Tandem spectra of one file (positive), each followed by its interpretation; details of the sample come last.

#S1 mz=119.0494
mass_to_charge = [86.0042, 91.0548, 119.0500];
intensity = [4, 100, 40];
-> Tentatively Phenylacetic acid, O=C(O)Cc1ccccc1 (C8H8O2, [M+H-H2O]+). It comes off at 2.0 min.
Fragment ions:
- m/z 119.0500 C8H7O+ (precursor)
- m/z 91.0548 C7H7+ (loss of CO)
Candidates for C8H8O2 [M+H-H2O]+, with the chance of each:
- Phenylacetic acid, O=C(O)Cc1ccccc1: 0.53
- not listed: 0.47

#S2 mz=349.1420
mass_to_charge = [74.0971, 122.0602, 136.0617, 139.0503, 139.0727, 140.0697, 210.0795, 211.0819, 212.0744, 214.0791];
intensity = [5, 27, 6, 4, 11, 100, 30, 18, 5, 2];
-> Low-mass fragments fit 136.0617 C5H6N5+, 122.0602 C7H8NO+. Formula: undetermined. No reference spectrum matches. It comes off at 1.3 min.

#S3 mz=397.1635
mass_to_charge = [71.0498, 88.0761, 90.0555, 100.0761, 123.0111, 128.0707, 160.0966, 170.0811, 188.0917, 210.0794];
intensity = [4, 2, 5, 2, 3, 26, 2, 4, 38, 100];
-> Tentative formulas, best first: C15H29N2O8S+ 0.61. Under C15H29N2O8S+: assigned ions: 210.0794 C7H16NO4S+, 188.0917 C8H14NO4+, 170.0811 C8H12NO3+, 128.0707 C6H10NO2+, 90.0555 C3H8NO2+, 71.0498 C4H7O+. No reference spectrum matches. It comes off at 1.4 min.

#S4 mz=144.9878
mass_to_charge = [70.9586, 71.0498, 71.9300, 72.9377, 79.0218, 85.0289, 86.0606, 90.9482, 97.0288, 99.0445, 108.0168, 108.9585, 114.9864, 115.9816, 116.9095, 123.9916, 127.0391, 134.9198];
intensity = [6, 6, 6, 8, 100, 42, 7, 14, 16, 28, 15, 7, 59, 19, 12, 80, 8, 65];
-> Formula: undetermined. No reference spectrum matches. It comes off at 1.5 min.

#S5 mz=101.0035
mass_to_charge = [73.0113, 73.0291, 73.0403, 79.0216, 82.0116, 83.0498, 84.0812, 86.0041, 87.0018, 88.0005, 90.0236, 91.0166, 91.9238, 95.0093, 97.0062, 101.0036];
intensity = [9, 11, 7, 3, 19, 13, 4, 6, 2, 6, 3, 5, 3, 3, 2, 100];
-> Formula: undetermined. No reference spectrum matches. It comes off at 1.4 min.

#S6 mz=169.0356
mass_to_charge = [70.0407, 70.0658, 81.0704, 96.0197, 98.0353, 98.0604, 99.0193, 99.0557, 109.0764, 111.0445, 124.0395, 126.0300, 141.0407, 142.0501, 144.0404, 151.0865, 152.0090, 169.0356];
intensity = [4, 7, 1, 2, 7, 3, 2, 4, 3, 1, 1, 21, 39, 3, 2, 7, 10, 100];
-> Likely Uric acid, O=c1[nH]c(=O)c2[nH]c(O)nc2[nH]1 (C5H4N4O3, [M+H]+). Likely class: Imidazopyrimidines. It comes off at 2.0 min.
Fragment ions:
- m/z 169.0356 C5H5N4O3+ (precursor)
- m/z 141.0407 C4H5N4O2+ (loss of CO)
- m/z 126.0300 C4H4N3O2+ (loss of HNCO)
- m/z 99.0193 C3H3N2O2+ (loss of C2H2N2O)
- m/z 98.0353 C3H4N3O+ (loss of C2HNO2)
- m/z 96.0197 C3H2N3O+ (loss of C2H3NO2)
Candidates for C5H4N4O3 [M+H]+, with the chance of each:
- Uric acid, O=c1[nH]c(=O)c2[nH]c(O)nc2[nH]1: 0.86
- 2,4-dihydro-1H-pyrazolo[4,3-d]pyrimidine-3,5,7-trione, O=c1[nH]c(=O)c2[nH][nH]c(=O)c2[nH]1: 0.04
- not listed: 0.10

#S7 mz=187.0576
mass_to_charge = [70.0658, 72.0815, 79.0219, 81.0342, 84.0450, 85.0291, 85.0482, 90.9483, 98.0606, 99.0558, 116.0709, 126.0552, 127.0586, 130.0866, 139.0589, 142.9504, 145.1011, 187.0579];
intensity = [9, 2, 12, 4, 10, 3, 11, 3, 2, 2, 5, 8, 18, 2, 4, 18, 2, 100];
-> Low-mass fragments fit 84.0450 C4H6NO+. Commonly read as 84.0450 (glutamate or glutamine fragment), though other structures fit. Formula: undetermined. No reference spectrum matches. It comes off at 1.8 min.

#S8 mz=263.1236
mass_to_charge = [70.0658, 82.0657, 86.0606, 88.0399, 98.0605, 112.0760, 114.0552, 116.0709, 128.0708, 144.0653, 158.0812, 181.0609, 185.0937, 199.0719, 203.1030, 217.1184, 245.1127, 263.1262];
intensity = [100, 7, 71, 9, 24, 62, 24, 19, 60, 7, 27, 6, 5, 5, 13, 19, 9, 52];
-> Losses from the precursor: CH2O2 to 217.1184, C2H4O2 to 203.1030. Low-mass fragments fit 158.0812 C7H12NO3+, 144.0653 C6H10NO3+, 128.0708 C6H10NO2+, 116.0709 C5H10NO2+, 114.0552 C5H8NO2+, 112.0760 C6H10NO+, 98.0605 C5H8NO+, 88.0399 C3H6NO2+, 86.0606 C4H8NO+, 82.0657 C5H8N+. Formula: undetermined. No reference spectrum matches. It comes off at 1.9 min.

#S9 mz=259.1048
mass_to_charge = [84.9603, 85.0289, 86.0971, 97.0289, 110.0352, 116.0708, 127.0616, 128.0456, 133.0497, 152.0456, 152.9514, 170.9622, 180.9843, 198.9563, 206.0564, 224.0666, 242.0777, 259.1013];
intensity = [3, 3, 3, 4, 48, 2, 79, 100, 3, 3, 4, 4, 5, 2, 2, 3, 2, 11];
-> Tentatively Acadesine, NC(=O)c1ncn(C2OC(CO)C(O)C2O)c1N (C9H14N4O5, [M+H]+). Likely class: Purine nucleosides. It comes off at 1.9 min.
Fragment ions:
- m/z 259.1013 C9H15N4O5+ (precursor)
- m/z 128.0456 C4H6N3O2+ (loss of C5H9NO3)
- m/z 127.0616 C4H7N4O+ (loss of C5H8O4)
- m/z 110.0352 C4H4N3O+ (loss of C5H11NO4)
- m/z 97.0289 C5H5O2+ (loss of C4H10N4O3)
Candidates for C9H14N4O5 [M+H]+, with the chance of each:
- Acadesine, NC(=O)c1ncn(C2OC(CO)C(O)C2O)c1N: 0.64
- not listed: 0.36

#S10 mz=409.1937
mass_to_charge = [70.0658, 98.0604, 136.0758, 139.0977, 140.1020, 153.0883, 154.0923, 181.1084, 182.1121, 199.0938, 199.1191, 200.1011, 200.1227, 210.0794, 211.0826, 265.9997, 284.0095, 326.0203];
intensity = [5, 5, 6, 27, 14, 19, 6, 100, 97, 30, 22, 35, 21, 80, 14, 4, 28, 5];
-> Low-mass fragments fit 139.0977 C6H11N4+, 136.0758 C8H10NO+, 98.0604 C5H8NO+. Formula: undetermined. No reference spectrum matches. It comes off at 1.3 min.

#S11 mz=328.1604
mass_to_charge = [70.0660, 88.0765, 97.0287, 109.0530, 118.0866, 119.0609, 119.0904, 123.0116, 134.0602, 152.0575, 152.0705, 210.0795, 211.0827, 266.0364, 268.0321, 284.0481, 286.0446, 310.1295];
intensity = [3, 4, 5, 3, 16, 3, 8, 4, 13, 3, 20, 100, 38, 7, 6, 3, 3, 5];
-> Low-mass fragments fit 118.0866 C5H12NO2+, 97.0287 C5H5O2+. Formula: undetermined. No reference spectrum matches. It comes off at 1.3 min.

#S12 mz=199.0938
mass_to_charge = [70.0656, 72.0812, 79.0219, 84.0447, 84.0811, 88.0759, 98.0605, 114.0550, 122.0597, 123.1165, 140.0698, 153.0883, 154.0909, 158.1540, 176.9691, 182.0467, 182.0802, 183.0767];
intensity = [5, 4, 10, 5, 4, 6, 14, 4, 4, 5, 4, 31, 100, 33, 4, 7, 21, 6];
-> Losses from the precursor: CH2O2 to 153.0883. Formula: undetermined. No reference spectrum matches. It comes off at 1.8 min.

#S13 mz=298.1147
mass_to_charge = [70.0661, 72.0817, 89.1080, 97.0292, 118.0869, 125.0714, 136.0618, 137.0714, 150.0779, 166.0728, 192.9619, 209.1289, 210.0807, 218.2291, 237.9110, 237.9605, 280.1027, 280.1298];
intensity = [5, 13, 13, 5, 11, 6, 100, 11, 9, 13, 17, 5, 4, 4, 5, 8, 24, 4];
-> Losses from the precursor: C5H8O4 to 166.0728, C6H10O5 to 136.0618. Tentative formulas, best first: C11H16N5O5+ 0.74. If right, neutral C11H15N5O5, [M+H]+. Under C11H16N5O5+: fragment formulas: 166.0728 C6H8N5O+, 150.0779 C6H8N5+, 137.0714 C7H9N2O+, 136.0618 C5H6N5+, 125.0714 C6H9N2O+, 118.0869 C5H12NO2+, 97.0292 C5H5O2+, 72.0817 C4H10N+, 70.0661 C4H8N+. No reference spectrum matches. It comes off at 1.8 min.

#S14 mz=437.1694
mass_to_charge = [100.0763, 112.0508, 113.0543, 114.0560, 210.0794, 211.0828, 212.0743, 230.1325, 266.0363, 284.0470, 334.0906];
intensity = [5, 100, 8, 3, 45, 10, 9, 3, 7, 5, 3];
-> Low-mass fragments fit 112.0508 C4H6N3O+. Tentative formulas, best first: C16H29N4O8S+ 0.10. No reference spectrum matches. It comes off at 1.4 min.

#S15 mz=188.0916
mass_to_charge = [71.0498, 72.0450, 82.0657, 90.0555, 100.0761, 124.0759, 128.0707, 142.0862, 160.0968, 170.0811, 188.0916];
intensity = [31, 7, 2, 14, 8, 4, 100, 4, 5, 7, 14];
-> Ion C8H14NO4+, likely [M+H]+ of C8H13NO4; structure open. It comes off at 1.4 min.
Fragment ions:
- m/z 188.0916 C8H14NO4+ (precursor)
- m/z 170.0811 C8H12NO3+ (loss of H2O)
- m/z 160.0968 C7H14NO3+ (loss of CO)
- m/z 128.0707 C6H10NO2+ (loss of C2H4O2)
- m/z 100.0761 C5H10NO+ (loss of C3H4O3)
- m/z 90.0555 C3H8NO2+ (loss of C5H6O2)
- m/z 72.0450 C3H6NO+ (loss of C5H8O3)
- m/z 71.0498 C4H7O+ (loss of C4H7NO3)

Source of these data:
MS platform: Q Exactive
Extract: ethyl acetate
Run type: medium control
Medium: modified YMS agar
Project: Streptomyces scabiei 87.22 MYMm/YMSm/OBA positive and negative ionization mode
